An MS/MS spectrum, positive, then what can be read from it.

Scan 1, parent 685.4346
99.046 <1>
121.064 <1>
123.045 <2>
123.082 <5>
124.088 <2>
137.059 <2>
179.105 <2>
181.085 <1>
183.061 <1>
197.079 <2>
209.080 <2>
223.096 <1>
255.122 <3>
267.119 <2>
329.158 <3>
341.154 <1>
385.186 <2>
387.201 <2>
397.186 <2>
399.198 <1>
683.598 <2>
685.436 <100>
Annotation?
No confident match or formula. Eluted at 11.5 min.

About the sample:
Source given for the study: Homo sapiens
Acquired on: maXis
Method: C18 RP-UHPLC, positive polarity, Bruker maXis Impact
Extract: ethanol
Title: CIAO C18-LC-MS/MS Positive Polarity
Keywords: fecal, plasma, food
Repository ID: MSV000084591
